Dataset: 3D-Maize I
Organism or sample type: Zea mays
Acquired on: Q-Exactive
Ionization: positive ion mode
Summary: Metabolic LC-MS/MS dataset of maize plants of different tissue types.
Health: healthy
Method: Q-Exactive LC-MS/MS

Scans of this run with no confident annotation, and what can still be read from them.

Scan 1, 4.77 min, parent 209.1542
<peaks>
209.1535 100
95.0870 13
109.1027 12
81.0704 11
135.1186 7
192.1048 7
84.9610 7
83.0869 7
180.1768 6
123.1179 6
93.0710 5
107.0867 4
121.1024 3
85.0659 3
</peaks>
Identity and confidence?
Fragment formulas: 123.1179 C9H15+, 121.1024 C9H13+, 107.0867 C8H11+, 93.0710 C7H9+, 85.0659 C5H9O+, 81.0704 C6H9+. The ion is C13H21O2+.

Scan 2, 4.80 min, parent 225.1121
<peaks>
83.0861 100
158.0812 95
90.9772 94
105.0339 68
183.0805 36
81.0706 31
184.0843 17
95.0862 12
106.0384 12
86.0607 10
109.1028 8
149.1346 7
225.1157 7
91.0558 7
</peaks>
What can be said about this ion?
Likely formula C12H16O4 ([M+H]+, ion C12H17O4+). Much of the strong signal is not assigned to this ion.

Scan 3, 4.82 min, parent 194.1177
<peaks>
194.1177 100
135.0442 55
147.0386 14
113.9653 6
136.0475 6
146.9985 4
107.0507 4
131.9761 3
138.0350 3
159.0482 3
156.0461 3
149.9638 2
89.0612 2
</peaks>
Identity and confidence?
Losses from the precursor: C3H9N to 135.0442. The ion is C11H16NO2+. This scan alone may not settle the call. Estimated probability 0.93.

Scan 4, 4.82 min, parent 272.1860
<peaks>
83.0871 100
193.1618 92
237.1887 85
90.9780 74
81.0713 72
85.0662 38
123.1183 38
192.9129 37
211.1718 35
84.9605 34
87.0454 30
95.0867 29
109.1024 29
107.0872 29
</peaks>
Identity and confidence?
Best ion formula, uncertain: C14H26NO4+. Much of the strong signal is not assigned to this ion.

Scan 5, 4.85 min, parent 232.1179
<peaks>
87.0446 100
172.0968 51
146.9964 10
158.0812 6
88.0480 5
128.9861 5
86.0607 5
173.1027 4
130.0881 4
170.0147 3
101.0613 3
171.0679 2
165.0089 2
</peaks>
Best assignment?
Losses from the precursor: C2H4O2 to 172.0968. Tentatively 2-[acetyl(2-acetyloxyethyl)amino]ethyl acetate, CC(=O)OCCN(CCOC(C)=O)C(C)=O (C10H17NO5, [M+H]+). Estimated probability 0.52.
Structure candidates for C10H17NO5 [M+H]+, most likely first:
52% 2-[acetyl(2-acetyloxyethyl)amino]ethyl acetate, CC(=O)OCCN(CCOC(C)=O)C(C)=O
48% not listed

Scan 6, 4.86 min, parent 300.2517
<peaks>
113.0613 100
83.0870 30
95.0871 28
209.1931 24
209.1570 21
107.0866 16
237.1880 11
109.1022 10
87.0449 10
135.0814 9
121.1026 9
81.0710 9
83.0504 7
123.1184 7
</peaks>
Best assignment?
The ion is C17H34NO3+. This scan alone may not settle the call. Much of the strong signal is not assigned to this ion.

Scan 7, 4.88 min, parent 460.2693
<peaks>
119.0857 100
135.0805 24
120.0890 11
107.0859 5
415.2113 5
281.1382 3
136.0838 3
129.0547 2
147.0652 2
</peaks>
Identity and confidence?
Likely formula C26H34O6 ([M+NH4]+, ion C26H38NO6+). This scan alone may not settle the call. Estimated probability 0.73.

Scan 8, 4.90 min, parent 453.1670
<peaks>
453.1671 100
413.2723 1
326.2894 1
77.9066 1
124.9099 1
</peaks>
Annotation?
Best ion formula, uncertain: C24H30KO6+. This scan alone may not settle the call.

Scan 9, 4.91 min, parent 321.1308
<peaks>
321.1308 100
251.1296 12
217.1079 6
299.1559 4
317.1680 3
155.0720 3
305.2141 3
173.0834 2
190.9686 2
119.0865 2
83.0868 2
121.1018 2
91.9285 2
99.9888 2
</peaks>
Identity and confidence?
Best ion formula, uncertain: C15H22NaO6+. This scan alone may not settle the call.

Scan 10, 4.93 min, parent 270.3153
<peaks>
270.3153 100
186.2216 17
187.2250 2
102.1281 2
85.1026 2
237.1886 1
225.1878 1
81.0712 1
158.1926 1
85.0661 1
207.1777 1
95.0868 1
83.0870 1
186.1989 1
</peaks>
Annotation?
The ion is C18H40N+. This scan alone may not settle the call. Estimated probability 0.97.

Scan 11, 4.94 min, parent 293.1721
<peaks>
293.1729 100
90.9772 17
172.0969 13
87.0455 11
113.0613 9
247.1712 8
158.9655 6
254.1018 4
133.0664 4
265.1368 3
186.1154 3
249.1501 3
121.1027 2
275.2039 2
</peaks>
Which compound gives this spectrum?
No annotation.

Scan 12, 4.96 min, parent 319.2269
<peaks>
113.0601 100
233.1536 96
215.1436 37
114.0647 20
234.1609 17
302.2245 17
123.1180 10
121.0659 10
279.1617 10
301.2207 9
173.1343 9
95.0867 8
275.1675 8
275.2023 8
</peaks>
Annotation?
Small ions: 123.1180 C9H15+, 121.0659 C8H9O+, 113.0601 C6H9O2+. Formula candidates: C20H31O3+ (score 0.94, explains 58%).

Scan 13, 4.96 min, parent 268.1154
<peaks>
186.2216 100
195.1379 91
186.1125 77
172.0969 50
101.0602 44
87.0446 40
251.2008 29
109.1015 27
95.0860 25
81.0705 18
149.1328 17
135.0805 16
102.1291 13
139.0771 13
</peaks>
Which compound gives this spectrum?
Best ion formula, uncertain: C11H19NNaO5+. Another ion of the same compound would help confirm this.

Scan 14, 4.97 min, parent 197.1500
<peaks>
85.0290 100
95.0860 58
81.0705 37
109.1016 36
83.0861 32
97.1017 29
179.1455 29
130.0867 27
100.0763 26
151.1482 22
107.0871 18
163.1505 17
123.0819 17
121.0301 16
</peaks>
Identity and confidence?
Unassigned.

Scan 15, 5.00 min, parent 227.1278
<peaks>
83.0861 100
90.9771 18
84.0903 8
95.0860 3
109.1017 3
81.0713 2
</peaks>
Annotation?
[M+H]+ of C12H18O4; a weak lead is 1,6-Bis(acryloyloxy)hexane, C=CC(=O)OCCCCCCOC(=O)C=C or something close to it. Estimated probability 0.54.
Structure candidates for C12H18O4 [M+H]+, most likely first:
47% 1,6-Bis(acryloyloxy)hexane, C=CC(=O)OCCCCCCOC(=O)C=C
8% (3-methyl-5-prop-2-enoyloxypentyl) prop-2-enoate, C=CC(=O)OCCC(C)CCOC(=O)C=C
4% 5-prop-2-enoyloxyhexyl prop-2-enoate, C=CC(=O)OCCCCC(C)OC(=O)C=C
4% 2-prop-2-enoyloxyhexyl prop-2-enoate, C=CC(=O)OCC(CCCC)OC(=O)C=C
37% not listed
